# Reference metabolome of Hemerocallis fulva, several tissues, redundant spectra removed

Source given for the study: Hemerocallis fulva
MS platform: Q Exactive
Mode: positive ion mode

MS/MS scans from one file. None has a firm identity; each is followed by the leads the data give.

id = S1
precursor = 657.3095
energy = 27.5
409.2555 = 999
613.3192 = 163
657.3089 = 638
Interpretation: Best ion formula, uncertain: C30H50NaO14+. Class: Prenol lipids.
Fragment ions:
m/z 409.2555 C21H38NaO6+
m/z 613.3192 C29H50NaO12+
m/z 657.3089 precursor

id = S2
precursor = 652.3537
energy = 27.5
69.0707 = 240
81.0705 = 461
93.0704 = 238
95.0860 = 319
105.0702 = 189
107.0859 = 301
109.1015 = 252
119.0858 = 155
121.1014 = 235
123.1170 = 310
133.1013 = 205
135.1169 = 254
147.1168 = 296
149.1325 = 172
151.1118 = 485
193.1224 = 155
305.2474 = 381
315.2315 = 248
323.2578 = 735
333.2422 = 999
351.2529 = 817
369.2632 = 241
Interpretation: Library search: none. Ranked ion formulas (unconfirmed): C30H54NO14+ 0.71. Top candidate: [M+NH4]+ of C30H50O14. If C30H54NO14+: peaks explained: 369.2632 C21H37O5+, 351.2529 C21H35O4+, 333.2422 C21H33O3+, 323.2578 C20H35O3+, 315.2315 C21H31O2+, 305.2474 C20H33O2+, 193.1224 C12H17O2+, 151.1118 C10H15O+, 149.1325 C11H17+, 147.1168 C11H15+, 135.1169 C10H15+, 133.1013 C10H13+, 123.1170 C9H15+, 121.1014 C9H13+, 119.0858 C9H11+, 109.1015 C8H13+, 107.0859 C8H11+, 105.0702 C8H9+, 95.0860 C7H11+, 93.0704 C7H9+, 81.0705 C6H9+, 69.0707 C5H9+.

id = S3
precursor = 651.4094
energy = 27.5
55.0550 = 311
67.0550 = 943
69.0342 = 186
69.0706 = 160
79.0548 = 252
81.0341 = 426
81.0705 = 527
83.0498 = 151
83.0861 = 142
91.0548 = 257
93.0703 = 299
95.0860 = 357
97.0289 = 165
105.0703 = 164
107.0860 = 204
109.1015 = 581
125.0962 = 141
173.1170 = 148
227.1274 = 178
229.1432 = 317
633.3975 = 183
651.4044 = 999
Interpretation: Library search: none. No confident formula. By mass alone: 173.1170 C9H17O3+, 125.0962 C8H13O+, 109.1015 C8H13+, 107.0860 C8H11+, 105.0703 C8H9+, 97.0289 C5H5O2+, 95.0860 C7H11+, 93.0703 C7H9+, 91.0548 C7H7+, 83.0861 C6H11+. Possible markers: 91.0548 (benzyl or tropylium).

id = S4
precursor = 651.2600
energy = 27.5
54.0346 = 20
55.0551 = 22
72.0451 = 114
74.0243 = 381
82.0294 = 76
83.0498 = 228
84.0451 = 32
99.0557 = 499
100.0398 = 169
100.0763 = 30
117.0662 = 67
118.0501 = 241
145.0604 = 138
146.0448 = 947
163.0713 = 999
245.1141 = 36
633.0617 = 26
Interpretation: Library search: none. No confident formula. By mass alone: 146.0448 C5H8NO4+, 145.0604 C5H9N2O3+, 118.0501 C4H8NO3+, 117.0662 C4H9N2O2+, 100.0398 C4H6NO2+, 99.0557 C4H7N2O+.

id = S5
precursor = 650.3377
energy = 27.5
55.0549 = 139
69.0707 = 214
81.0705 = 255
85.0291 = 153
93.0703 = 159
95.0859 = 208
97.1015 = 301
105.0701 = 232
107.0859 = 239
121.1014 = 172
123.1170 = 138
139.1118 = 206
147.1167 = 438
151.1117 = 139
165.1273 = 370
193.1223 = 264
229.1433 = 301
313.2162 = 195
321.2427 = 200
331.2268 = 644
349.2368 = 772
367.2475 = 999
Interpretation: Ion C30H52NO14+, likely [M+NH4]+ of C30H48O14; structure open.
Fragment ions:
m/z 55.0549 C4H7+
m/z 69.0707 C5H9+
m/z 81.0705 C6H9+
m/z 85.0291 C4H5O2+
m/z 93.0703 C7H9+
m/z 95.0859 C7H11+
m/z 97.1015 C7H13+
m/z 105.0701 C8H9+
m/z 107.0859 C8H11+
m/z 121.1014 C9H13+
m/z 123.1170 C9H15+
m/z 139.1118 C9H15O+
m/z 147.1167 C11H15+
m/z 151.1117 C10H15O+
m/z 165.1273 C11H17O+
m/z 193.1223 C12H17O2+
m/z 229.1433 C12H21O4+
m/z 313.2162 C21H29O2+
m/z 321.2427 C20H33O3+
m/z 331.2268 C21H31O3+
m/z 349.2368 C21H33O4+
m/z 367.2475 C21H35O5+

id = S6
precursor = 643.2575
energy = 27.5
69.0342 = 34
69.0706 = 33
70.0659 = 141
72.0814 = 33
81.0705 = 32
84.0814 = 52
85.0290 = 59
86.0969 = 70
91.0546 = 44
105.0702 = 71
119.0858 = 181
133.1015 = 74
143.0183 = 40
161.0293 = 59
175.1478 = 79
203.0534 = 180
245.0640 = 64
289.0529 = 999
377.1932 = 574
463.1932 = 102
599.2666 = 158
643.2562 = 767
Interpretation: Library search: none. No confident formula. By mass alone: 133.1015 C10H13+, 119.0858 C9H11+, 105.0702 C8H9+, 86.0969 C5H12N+.

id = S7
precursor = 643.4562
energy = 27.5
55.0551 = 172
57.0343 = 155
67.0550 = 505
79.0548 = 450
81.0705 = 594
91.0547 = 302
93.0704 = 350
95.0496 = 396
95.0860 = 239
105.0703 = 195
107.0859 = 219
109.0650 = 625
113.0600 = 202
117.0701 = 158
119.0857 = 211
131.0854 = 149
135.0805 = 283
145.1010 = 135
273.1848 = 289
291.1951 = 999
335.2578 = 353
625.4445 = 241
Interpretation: Best ion formula, uncertain: C39H63O7+.
Fragment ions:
m/z 55.0551 C4H7+
m/z 57.0343 C3H5O+
m/z 67.0550 C5H7+
m/z 79.0548 C6H7+
m/z 81.0705 C6H9+
m/z 91.0547 C7H7+
m/z 93.0704 C7H9+
m/z 95.0496 C6H7O+
m/z 95.0860 C7H11+
m/z 105.0703 C8H9+
m/z 107.0859 C8H11+
m/z 109.0650 C7H9O+
m/z 113.0600 C6H9O2+
m/z 117.0701 C9H9+
m/z 119.0857 C9H11+
m/z 131.0854 C10H11+
m/z 135.0805 C9H11O+
m/z 145.1010 C11H13+
m/z 273.1848 C18H25O2+
m/z 291.1951 C18H27O3+
m/z 335.2578 C21H35O3+

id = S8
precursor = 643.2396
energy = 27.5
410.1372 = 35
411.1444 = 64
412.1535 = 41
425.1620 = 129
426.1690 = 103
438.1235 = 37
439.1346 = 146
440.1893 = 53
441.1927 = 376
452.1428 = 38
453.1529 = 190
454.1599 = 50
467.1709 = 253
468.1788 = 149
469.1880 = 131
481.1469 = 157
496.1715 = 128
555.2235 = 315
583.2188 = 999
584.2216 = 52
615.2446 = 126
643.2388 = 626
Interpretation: Ion C34H35N4O9+, likely [M+H]+ of C34H34N4O9; structure open.
Fragment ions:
m/z 425.1620 C25H21N4O3+
m/z 426.1690 C25H22N4O3+•
m/z 441.1927 C26H25N4O3+
m/z 453.1529 C23H23N3O7+•
m/z 469.1880 C27H25N4O4+
m/z 496.1715 C25H26N3O8+
m/z 555.2235 C31H31N4O6+
m/z 583.2188 C32H31N4O7+
m/z 615.2446 C33H35N4O8+
m/z 643.2388 precursor

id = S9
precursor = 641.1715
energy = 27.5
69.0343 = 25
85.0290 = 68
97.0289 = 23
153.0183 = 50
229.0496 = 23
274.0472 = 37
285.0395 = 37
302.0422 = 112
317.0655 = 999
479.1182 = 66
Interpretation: Ion C28H33O17+, likely [M+H]+ of C28H32O17; structure open. Class: Flavonoids.
Possible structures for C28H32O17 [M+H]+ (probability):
Isorhamnetin 3-gentiobioside, COc1cc(-c2oc3cc(O)cc(O)c3c(=O)c2OC2OC(COC3OC(CO)C(O)C(O)C3O)C(O)C(O)C2O)ccc1O: 0.30
Isorhamnetin 3-sophoroside, COc1cc(-c2oc3cc(O)cc(O)c3c(=O)c2OC2OC(CO)C(O)C(O)C2OC2OC(CO)C(O)C(O)C2O)ccc1O: 0.09
RH-Mpap, COc1cc(O)c2c(=O)c(OC3OC(CO)C(O)C(O)C3OC3OC(CO)C(O)C(O)C3O)c(-c3ccc(O)c(O)c3)oc2c1: 0.03
not listed: 0.58
Fragment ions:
m/z 85.0290 C4H5O2+
m/z 153.0183 C7H5O4+
m/z 302.0422 C15H10O7+•
m/z 317.0655 C16H13O7+
m/z 479.1182 C22H23O12+

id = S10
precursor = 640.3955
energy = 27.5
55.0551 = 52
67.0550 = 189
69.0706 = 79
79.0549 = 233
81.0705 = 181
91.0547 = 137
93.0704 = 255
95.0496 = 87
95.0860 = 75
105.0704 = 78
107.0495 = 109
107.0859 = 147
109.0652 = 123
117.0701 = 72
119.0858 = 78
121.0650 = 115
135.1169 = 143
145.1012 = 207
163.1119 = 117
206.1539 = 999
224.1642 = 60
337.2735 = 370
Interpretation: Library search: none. Ranked ion formulas (unconfirmed): C36H54N3O7+ 0.58. Top candidate: [M+H]+ of C36H53N3O7. If C36H54N3O7+: fragment formulas: 337.2735 C21H37O3+, 224.1642 C13H22NO2+, 206.1539 C13H20NO+, 163.1119 C11H15O+, 145.1012 C11H13+, 135.1169 C10H15+, 121.0650 C8H9O+, 119.0858 C9H11+, 117.0701 C9H9+, 109.0652 C7H9O+, 107.0859 C8H11+, 107.0495 C7H7O+, 105.0704 C8H9+, 95.0860 C7H11+, 95.0496 C6H7O+, 93.0704 C7H9+, 91.0547 C7H7+, 81.0705 C6H9+, 79.0549 C6H7+, 69.0706 C5H9+, 67.0550 C5H7+, 55.0551 C4H7+.

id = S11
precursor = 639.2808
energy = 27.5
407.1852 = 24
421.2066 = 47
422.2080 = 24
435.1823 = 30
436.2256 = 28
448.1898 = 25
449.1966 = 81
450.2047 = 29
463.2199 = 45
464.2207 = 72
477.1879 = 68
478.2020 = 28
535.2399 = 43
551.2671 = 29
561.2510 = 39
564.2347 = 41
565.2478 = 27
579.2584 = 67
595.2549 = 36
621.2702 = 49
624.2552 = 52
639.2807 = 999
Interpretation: Ion C36H39N4O7+, likely [M+H]+ of C36H38N4O7; structure open. Class: Tetrapyrroles and derivatives.
Fragment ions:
m/z 407.1852 C25H27O5+
m/z 422.2080 C24H28N3O4+
m/z 435.1823 C27H23N4O2+
m/z 463.2199 C22H31N4O7+
m/z 478.2020 C31H28NO4+
m/z 561.2510 C34H33N4O4+
m/z 565.2478 C35H35NO6+•
m/z 595.2549 C34H35N4O6+
m/z 621.2702 C36H37N4O6+
m/z 639.2807 precursor

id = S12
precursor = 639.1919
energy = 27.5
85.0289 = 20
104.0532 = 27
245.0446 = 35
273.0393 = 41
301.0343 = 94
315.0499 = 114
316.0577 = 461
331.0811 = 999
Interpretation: Tentatively Tricin 7-rutinoside, COc1cc(-c2cc(=O)c3c(O)cc(OC4OC(COC5OC(C)C(O)C(O)C5O)C(O)C(O)C4O)cc3o2)cc(OC)c1O or a related isomer (C29H34O16, [M+H]+). Class: Flavonoids.
Possible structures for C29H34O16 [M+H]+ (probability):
Tricin 7-rutinoside, COc1cc(-c2cc(=O)c3c(O)cc(OC4OC(COC5OC(C)C(O)C(O)C5O)C(O)C(O)C4O)cc3o2)cc(OC)c1O: 0.34
not listed: 0.66
Fragment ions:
m/z 273.0393 C14H9O6+
m/z 301.0343 C15H9O7+
m/z 315.0499 C16H11O7+
m/z 316.0577 C16H12O7+•
m/z 331.0811 C17H15O7+

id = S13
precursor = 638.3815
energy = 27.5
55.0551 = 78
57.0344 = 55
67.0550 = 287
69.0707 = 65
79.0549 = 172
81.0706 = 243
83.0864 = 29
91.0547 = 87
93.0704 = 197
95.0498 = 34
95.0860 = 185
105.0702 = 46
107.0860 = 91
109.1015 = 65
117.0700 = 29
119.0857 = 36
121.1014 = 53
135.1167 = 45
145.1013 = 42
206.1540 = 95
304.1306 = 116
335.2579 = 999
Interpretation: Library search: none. Ranked ion formulas (unconfirmed): C34H57NO8P+ 0.18. By mass alone: 121.1014 C9H13+, 109.1015 C8H13+, 107.0860 C8H11+, 95.0860 C7H11+, 93.0704 C7H9+, 91.0547 C7H7+.

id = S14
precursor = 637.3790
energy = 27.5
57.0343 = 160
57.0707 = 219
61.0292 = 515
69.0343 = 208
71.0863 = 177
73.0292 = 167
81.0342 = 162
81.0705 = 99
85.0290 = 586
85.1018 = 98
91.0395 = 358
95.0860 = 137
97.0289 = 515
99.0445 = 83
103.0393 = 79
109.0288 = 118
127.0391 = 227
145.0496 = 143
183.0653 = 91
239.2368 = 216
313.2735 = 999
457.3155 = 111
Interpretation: Best ion formula, uncertain: C31H57O13+.
Fragment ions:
m/z 57.0343 C3H5O+
m/z 57.0707 C4H9+
m/z 61.0292 C2H5O2+
m/z 69.0343 C4H5O+
m/z 71.0863 C5H11+
m/z 73.0292 C3H5O2+
m/z 81.0342 C5H5O+
m/z 81.0705 C6H9+
m/z 85.0290 C4H5O2+
m/z 85.1018 C6H13+
m/z 91.0395 C3H7O3+
m/z 95.0860 C7H11+
m/z 97.0289 C5H5O2+
m/z 99.0445 C5H7O2+
m/z 103.0393 C4H7O3+
m/z 109.0288 C6H5O2+
m/z 127.0391 C6H7O3+
m/z 145.0496 C6H9O4+
m/z 183.0653 C9H11O4+
m/z 239.2368 C16H31O+
m/z 313.2735 C19H37O3+
m/z 457.3155 C25H45O7+

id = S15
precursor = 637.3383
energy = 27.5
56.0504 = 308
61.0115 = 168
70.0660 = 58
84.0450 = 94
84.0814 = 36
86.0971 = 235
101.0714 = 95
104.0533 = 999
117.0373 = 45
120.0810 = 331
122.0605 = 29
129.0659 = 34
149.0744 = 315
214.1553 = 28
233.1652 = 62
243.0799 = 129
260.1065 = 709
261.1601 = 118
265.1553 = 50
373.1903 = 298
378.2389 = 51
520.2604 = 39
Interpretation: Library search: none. No confident formula. By mass alone: 120.0810 C8H10N+, 101.0714 C4H9N2O+. Possible markers: 120.0810 (phenylalanine immonium).

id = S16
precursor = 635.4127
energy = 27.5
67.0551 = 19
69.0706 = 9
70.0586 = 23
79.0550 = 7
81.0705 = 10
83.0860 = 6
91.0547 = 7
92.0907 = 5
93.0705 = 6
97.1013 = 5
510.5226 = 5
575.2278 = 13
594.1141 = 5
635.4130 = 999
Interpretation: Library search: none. No confident formula. By mass alone: 97.1013 C7H13+, 91.0547 C7H7+, 83.0860 C6H11+. Possible markers: 91.0547 (benzyl or tropylium).

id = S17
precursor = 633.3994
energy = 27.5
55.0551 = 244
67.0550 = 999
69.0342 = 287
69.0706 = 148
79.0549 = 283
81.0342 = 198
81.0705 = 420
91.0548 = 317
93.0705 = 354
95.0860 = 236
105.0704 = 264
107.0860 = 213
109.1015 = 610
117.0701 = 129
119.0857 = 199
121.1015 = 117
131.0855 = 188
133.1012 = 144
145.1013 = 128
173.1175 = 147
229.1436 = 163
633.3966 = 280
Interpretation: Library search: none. No confident formula. By mass alone: 173.1175 C9H17O3+, 145.1013 C11H13+, 133.1012 C10H13+, 131.0855 C10H11+, 121.1015 C9H13+, 119.0857 C9H11+, 117.0701 C9H9+, 109.1015 C8H13+, 107.0860 C8H11+, 105.0704 C8H9+, 95.0860 C7H11+.

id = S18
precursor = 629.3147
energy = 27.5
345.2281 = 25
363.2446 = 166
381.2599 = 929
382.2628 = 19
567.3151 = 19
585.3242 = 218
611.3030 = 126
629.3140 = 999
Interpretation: Ion C29H50NaO13+, likely [M+Na]+ of C29H50O13; structure open.

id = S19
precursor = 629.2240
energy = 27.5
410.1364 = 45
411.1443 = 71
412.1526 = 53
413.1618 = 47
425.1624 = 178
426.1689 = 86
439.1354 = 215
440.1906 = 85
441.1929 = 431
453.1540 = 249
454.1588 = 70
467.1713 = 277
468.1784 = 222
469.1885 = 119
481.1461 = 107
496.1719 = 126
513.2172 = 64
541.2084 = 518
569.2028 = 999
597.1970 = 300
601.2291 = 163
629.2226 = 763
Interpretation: Best ion formula, uncertain: C33H33N4O9+.
Fragment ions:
m/z 411.1443 C23H23O7+
m/z 413.1618 C24H21N4O3+
m/z 425.1624 C27H23NO4+•
m/z 441.1929 C26H25N4O3+
m/z 453.1540 C25H25O8+
m/z 467.1713 C27H23N4O4+
m/z 496.1719 C25H26N3O8+
m/z 541.2084 C30H29N4O6+
m/z 569.2028 C31H29N4O7+
m/z 597.1970 C32H29N4O8+
m/z 601.2291 C32H33N4O8+
m/z 629.2226 precursor

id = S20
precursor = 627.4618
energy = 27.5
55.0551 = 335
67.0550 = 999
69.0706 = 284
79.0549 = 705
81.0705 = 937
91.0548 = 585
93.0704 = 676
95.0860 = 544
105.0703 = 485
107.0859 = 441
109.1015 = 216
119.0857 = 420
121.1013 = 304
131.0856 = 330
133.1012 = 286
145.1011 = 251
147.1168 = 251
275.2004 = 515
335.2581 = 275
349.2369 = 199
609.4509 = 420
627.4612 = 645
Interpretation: Best ion formula, uncertain: C39H63O6+.
Fragment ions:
m/z 55.0551 C4H7+
m/z 67.0550 C5H7+
m/z 69.0706 C5H9+
m/z 79.0549 C6H7+
m/z 81.0705 C6H9+
m/z 91.0548 C7H7+
m/z 93.0704 C7H9+
m/z 95.0860 C7H11+
m/z 105.0703 C8H9+
m/z 107.0859 C8H11+
m/z 109.1015 C8H13+
m/z 119.0857 C9H11+
m/z 121.1013 C9H13+
m/z 131.0856 C10H11+
m/z 133.1012 C10H13+
m/z 145.1011 C11H13+
m/z 147.1168 C11H15+
m/z 275.2004 C18H27O2+
m/z 335.2581 C21H35O3+
m/z 349.2369 C21H33O4+
m/z 609.4509 C39H61O5+
m/z 627.4612 precursor

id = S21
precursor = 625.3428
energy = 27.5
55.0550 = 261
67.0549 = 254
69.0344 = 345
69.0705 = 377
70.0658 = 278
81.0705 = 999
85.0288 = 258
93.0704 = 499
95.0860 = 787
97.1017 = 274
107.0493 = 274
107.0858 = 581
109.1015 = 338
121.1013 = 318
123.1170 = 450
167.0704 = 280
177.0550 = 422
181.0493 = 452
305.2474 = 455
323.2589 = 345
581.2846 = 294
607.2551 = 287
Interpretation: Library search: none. No confident formula. By mass alone: 167.0704 C9H11O3+, 123.1170 C9H15+, 121.1013 C9H13+, 109.1015 C8H13+, 107.0858 C8H11+, 107.0493 C7H7O+, 97.1017 C7H13+, 95.0860 C7H11+, 93.0704 C7H9+, 85.0288 C4H5O2+.

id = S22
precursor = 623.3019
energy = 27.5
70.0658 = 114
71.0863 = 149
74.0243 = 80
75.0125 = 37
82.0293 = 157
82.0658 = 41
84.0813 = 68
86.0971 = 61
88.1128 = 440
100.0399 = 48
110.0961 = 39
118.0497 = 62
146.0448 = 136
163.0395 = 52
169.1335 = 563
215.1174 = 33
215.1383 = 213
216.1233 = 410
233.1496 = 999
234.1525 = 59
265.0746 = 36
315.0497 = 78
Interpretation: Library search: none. No confident formula. By mass alone: 169.1335 C9H17N2O+, 146.0448 C5H8NO4+, 118.0497 C4H8NO3+, 84.0813 C5H10N+, 82.0293 C4H4NO+.
